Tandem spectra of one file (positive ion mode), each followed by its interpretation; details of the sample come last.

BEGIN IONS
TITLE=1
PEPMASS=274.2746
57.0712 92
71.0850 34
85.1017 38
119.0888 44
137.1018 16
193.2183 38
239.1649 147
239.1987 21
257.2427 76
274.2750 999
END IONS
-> Tentative composition C16H36NO2+. A better scan would help confirm this. It comes off at 2.3 min.

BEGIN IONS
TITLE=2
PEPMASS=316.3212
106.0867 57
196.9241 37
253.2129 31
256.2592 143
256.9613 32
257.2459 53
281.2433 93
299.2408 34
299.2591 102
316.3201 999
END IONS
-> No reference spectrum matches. No confident formula. Low-mass fragments fit 106.0867 C4H12NO2+. It comes off at 2.6 min.

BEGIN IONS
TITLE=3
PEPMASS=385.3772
59.0629 27
123.1147 50
323.2982 55
324.3268 999 C21H42NO+ loss of C2H7NO
348.7884 34
385.3795 495 C23H49N2O2+ (precursor)
END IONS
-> Tentative composition C23H49N2O2+. Estimated probability 0.69. It comes off at 2.7 min.

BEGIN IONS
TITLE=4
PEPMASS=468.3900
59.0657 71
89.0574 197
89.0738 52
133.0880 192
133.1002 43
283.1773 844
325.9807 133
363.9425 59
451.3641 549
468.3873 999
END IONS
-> The ion is C24H54NO7+. A better scan would help confirm this. It comes off at 2.6 min.

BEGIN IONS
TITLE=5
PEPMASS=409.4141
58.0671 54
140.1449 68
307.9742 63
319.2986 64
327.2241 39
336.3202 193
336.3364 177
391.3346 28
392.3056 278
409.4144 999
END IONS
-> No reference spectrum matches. No confident formula. It comes off at 2.5 min.

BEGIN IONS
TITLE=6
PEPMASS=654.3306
393.0855 27
525.1788 95 C25H35O8P2+
581.2389 428
637.3033 999 C33H51O8P2+ loss of NH3
654.3286 157 C33H54NO8P2+ (precursor)
END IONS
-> Tentatively CC(C)(C)c1ccc(OP2(=O)OCC3(CO2)COP(=O)(Oc2ccc(C(C)(C)C)cc2C(C)(C)C)OC3)c(C(C)(C)C)c1 (C33H50O8P2, [M+NH4]+). Estimated probability 0.51. It comes off at 2.8 min.
Candidates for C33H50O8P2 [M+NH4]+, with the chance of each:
CC(C)(C)c1ccc(OP2(=O)OCC3(CO2)COP(=O)(Oc2ccc(C(C)(C)C)cc2C(C)(C)C)OC3)c(C(C)(C)C)c1 (0.51)
not listed (0.49)

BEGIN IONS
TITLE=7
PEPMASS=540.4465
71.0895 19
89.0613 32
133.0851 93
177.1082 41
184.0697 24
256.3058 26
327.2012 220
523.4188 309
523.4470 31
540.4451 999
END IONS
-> Tentative composition C29H58N5O4+. The call may need more than this one scan. It comes off at 2.6 min.

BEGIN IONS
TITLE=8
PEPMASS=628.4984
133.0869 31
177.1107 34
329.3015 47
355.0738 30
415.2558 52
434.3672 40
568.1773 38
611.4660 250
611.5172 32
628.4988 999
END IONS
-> Tentative composition C32H70NO10+. A better scan would help confirm this. It comes off at 2.5 min.

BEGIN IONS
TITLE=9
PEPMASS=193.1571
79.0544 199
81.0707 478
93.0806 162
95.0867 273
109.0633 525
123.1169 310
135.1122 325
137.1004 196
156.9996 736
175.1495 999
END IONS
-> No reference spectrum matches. No confident formula. Low-mass fragments fit 123.1169 C9H15+, 79.0544 C6H7+. It comes off at 2.7 min.

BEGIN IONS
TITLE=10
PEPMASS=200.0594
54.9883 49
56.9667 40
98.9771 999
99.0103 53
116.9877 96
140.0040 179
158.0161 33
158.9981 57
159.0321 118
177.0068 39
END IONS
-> Likely calcium adduct ion: CaC7H14NO3+. Estimated probability 0.58. It comes off at 2.4 min.

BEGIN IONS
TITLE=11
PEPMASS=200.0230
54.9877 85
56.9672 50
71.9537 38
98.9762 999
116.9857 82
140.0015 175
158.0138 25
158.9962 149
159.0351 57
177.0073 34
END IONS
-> Likely calcium adduct ion: CaC6H10NO4+. Estimated probability 0.80. It comes off at 2.6 min.

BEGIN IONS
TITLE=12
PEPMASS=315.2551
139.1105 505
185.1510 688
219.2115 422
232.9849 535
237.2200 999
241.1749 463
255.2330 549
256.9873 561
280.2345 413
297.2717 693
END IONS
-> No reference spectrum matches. No confident formula. It comes off at 2.4 min.

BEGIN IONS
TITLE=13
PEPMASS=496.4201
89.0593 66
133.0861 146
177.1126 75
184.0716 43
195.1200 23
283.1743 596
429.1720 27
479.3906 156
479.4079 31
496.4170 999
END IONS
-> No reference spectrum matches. No confident formula. Low-mass fragments fit 133.0861 C6H13O3+, 89.0593 C4H9O2+. Often a marker: 133.0861 (polyethylene glycol unit); isomers are possible. It comes off at 2.4 min.

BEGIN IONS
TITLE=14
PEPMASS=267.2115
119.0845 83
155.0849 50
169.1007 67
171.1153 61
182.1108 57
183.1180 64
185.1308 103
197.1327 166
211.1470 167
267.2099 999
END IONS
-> Tentative composition C20H27+. The call may need more than this one scan. It comes off at 2.7 min.

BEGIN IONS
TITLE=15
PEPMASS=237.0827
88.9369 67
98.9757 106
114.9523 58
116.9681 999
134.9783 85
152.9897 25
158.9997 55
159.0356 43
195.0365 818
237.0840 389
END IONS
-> Likely calcium adduct ion: CaC8H21O3S+. Estimated probability 0.93. It comes off at 2.4 min.

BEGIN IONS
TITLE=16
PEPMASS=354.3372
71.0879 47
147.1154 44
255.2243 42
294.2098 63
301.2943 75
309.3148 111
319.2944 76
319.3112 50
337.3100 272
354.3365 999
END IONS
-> The ion is C22H44NO2+. A better scan would help confirm this. It comes off at 2.5 min.

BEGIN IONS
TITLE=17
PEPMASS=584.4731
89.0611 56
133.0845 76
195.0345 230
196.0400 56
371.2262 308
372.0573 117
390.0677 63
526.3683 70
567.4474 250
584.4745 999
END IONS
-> The ion is C30H66NO9+. A better scan would help confirm this. It comes off at 2.4 min.

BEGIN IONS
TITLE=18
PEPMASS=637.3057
337.0240 54 C11H15O8P2+
393.0865 62 C15H23O8P2+
469.1179 31 C21H27O8P2+
525.1797 178 C25H35O8P2+
581.2422 598 C29H43O8P2+ loss of C4H8
637.3032 999 C33H51O8P2+ (precursor)
END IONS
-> Tentative composition C33H51O8P2+. Another ion of the same compound would help confirm this. Estimated probability 0.69. It comes off at 2.6 min.

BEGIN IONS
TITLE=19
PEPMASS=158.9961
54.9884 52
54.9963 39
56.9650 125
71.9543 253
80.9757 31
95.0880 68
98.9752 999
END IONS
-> Reads as inorganic or metal-containing ion. Estimated probability 0.80. It comes off at 2.6 min.

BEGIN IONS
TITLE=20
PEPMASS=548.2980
119.0856 351 C9H11+
133.0642 69 C9H9O+
263.1273 115 C15H19O4+
307.1165 33
397.2010 92 C24H29O5+
411.1755 41
507.1920 25
531.2736 999 C33H39O6+ loss of NH3
548.2981 150 C33H42NO6+ (precursor)
END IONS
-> C33H42NO6+; most likely C33H38O6 as [M+NH4]+. No structure assigned. Estimated probability 0.90. It comes off at 2.2 min.

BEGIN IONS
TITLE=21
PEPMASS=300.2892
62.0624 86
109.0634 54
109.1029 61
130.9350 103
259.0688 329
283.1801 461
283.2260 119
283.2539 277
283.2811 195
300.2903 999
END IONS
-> Tentative composition C18H38NO2+. Much of the strong signal is not assigned to this ion. It comes off at 2.4 min.

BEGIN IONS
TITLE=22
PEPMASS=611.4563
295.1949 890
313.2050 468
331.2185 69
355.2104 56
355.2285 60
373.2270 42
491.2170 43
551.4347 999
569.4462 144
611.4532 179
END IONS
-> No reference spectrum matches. Tentative formulas, best first: C41H59N2O2+, score 0.17. Neutral losses: C2H2O to 569.4462. It comes off at 2.3 min.

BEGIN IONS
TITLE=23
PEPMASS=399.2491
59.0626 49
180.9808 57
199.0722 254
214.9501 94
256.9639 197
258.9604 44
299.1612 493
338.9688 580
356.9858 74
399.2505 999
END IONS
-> Tentative composition C18H40O7P+. It comes off at 2.7 min.

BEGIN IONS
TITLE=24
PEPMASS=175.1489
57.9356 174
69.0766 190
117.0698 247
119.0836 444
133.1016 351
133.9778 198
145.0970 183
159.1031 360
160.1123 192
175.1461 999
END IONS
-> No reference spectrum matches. No confident formula. Neutral losses: C3H6 to 133.1016. Low-mass fragments fit 133.1016 C10H13+, 117.0698 C9H9+. It comes off at 2.7 min.

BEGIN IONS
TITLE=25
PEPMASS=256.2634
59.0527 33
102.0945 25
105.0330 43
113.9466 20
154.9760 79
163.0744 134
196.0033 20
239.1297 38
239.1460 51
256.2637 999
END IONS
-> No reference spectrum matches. No confident formula. It comes off at 2.6 min.

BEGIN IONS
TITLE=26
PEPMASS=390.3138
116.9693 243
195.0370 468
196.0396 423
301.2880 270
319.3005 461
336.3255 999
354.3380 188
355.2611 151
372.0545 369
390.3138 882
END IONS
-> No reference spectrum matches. No confident formula. Neutral losses: HCl to 354.3380. It comes off at 2.5 min.

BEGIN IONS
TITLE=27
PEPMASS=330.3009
91.0545 568 C7H7+
149.0224 909
205.0850 300
207.2067 107
217.1959 115 C16H25+
235.2076 196
253.2159 997 C16H29O2+ loss of C3H11NO
271.2254 705 C16H31O3+ loss of C3H9N
313.1444 466
313.2748 999 C19H37O3+ loss of NH3
END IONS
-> Tentative composition C19H40NO3+. Estimated probability 0.72. It comes off at 2.6 min.

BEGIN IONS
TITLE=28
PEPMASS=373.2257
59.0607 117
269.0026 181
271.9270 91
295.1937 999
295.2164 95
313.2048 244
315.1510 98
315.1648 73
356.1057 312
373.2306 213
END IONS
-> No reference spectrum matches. No confident formula. Neutral losses: C2H4O2 to 313.2048. Low-mass fragments fit 59.0607 C2H7N2+. It comes off at 2.4 min.

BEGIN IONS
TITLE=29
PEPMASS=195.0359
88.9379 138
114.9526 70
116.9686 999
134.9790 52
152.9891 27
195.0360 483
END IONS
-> Reads as inorganic or metal-containing ion. Estimated probability 0.80. It comes off at 2.3 min.

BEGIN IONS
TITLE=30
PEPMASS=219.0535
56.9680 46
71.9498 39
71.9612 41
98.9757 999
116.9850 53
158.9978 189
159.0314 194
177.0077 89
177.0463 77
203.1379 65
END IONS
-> Reads as metal adduct ion. Estimated probability 0.60. It comes off at 2.6 min.

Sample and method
Source: Mus musculus
Sample: health: control; method: positive ion mode; material: Retina; genotype: db/m control
Study: Metabolomics Workbench ST000667 - GNPS - Diabetic Microvascular Plasma/Tissue Comparison
